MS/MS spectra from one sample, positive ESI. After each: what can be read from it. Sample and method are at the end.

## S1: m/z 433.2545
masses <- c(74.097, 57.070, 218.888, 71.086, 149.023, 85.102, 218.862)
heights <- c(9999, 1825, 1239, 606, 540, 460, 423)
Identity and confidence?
Ranked ion formulas (unconfirmed): C20H37N2O8+ (score 0.65, explains 68%). Assuming C20H37N2O8+: fragments: 149.023 C8H5O3+, 85.102 C6H13+, 74.097 C4H12N+, 71.086 C5H11+, 57.070 C4H9+. It comes off at 5.3 min.

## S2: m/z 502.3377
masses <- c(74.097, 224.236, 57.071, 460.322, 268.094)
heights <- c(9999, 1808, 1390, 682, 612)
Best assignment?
Ranked ion formulas (unconfirmed): C26H48NO8+ (score 0.54, explains 70%). Assuming C26H48NO8+: main product ions: 74.097 C4H12N+, 57.071 C4H9+. It comes off at 5.4 min.

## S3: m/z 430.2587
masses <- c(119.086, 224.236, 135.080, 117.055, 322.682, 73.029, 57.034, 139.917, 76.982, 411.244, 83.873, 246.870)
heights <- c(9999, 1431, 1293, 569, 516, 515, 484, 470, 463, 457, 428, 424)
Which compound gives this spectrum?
Ranked ion formulas (unconfirmed): C25H36NO5+ (score 0.75, explains 55%). Assuming C25H36NO5+: fragment formulas: 135.080 C9H11O+, 119.086 C9H11+, 117.055 C5H9O3+, 73.029 C3H5O2+, 57.034 C3H5O+. It comes off at 5.5 min.

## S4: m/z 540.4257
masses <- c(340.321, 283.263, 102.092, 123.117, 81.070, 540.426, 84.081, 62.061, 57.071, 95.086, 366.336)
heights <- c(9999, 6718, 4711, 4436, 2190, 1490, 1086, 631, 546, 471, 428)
ann <- c(NA, "C18H35O2+", "C5H12NO+", "C9H15+", "C6H9+", "C31H58NO6+ (precursor)", "C5H10N+", "C2H8NO+", "C4H9+", "C7H11+", "C23H44NO2+")
Which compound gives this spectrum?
C31H58NO6+; most likely C31H57NO6 as [M+H]+. No structure assigned. It comes off at 5.6 min.
Chance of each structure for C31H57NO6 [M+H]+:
CCCCCCCCCCCCCCCC(=O)OCCN1C(C)(C)CC(OC(=O)CCC(=O)O)CC1(C)C (in silico), p=23%
none of these, p=77%

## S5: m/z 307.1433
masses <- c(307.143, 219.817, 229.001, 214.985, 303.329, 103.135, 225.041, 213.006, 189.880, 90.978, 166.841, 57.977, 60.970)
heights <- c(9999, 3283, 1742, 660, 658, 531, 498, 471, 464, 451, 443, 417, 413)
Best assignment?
The ion is C15H25NaO3P+. Another ion of the same compound would help confirm this. It comes off at 5.7 min.

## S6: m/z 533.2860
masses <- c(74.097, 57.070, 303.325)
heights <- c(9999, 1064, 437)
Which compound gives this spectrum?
Fragments with one fitting formula: 74.097 C4H12N+, 57.070 C4H9+. Ranked ion formulas (unconfirmed): C28H41N2O8+ (score 0.25, explains 54%). It comes off at 5.8 min.

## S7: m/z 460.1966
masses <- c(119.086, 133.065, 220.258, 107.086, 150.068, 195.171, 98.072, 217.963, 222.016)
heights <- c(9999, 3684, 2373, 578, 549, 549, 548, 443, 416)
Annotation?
Fragments with one fitting formula: 119.086 C9H11+, 107.086 C8H11+, 98.072 C4H8N3+. It comes off at 5.8 min.

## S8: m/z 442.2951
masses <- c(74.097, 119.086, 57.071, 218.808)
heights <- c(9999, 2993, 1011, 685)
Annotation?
Ranked ion formulas (unconfirmed): C27H40NO4+ (score 0.81, explains 68%). If right, neutral C27H39NO4, [M+H]+. Assuming C27H40NO4+: fragments: 119.086 C9H11+, 74.097 C4H12N+, 57.071 C4H9+. It comes off at 5.9 min.

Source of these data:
Organisms in the study include: Botrytis cinerea, Bacillus subtilis
MS platform: Q Exactive HF
Method: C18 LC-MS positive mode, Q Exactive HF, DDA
Dataset: Botrytis-Bacillus - Interaction
